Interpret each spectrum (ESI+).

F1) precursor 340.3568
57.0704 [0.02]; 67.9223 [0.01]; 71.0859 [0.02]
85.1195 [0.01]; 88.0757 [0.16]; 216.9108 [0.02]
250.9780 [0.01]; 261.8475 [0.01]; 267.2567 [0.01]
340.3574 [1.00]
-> Tentatively 4-octadecylmorpholine, CCCCCCCCCCCCCCCCCCN1CCOCC1 or a related isomer (C22H45NO, [M+H]+). A better scan would help confirm this. RT 352 s.
Assigned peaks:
340.3574 = C22H46NO+ (precursor)
88.0757 = C4H10NO+
71.0859 = C5H11+
57.0704 = C4H9+
Ranked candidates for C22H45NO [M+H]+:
4-octadecylmorpholine, CCCCCCCCCCCCCCCCCCN1CCOCC1 64%
Docosanamide, CCCCCCCCCCCCCCCCCCCCCC(N)=O 7%
4-(16-methylheptadecyl)morpholine, CC(C)CCCCCCCCCCCCCCCN1CCOCC1 3%
not listed 26%

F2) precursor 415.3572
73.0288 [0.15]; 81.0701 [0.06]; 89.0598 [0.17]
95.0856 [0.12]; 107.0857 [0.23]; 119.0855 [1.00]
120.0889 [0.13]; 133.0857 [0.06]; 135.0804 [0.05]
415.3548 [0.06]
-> Ion formula probably C28H47O2+. RT 350 s.
Assigned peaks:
415.3548 = C28H47O2+ (precursor)
135.0804 = C9H11O+
119.0855 = C9H11+
107.0857 = C8H11+
95.0856 = C7H11+
81.0701 = C6H9+
73.0288 = C3H5O2+

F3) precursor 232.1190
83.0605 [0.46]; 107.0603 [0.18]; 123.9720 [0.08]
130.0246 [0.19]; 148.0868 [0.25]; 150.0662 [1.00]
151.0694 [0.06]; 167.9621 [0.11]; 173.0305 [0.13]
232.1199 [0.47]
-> C11H14N5O+; most likely C11H13N5O as [M+H]+. No structure assigned. RT 349 s.
Assigned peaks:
232.1199 = C11H14N5O+ (precursor)
150.0662 = C7H8N3O+ (C4H6N2 lost)
148.0868 = C8H10N3+ (C3H4N2O lost)
107.0603 = C6H7N2+
83.0605 = C4H7N2+

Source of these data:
Organism or sample type: Homo sapiens
Instrument: Q Exactive
Sample metadata: time: day 2; method: C18 reverse phase, positive ESI, Q Exactive; material: oral cavity swab; extract: ethanol-water (9:1)
Keywords: SEED, untargeted metabolomics, fecal
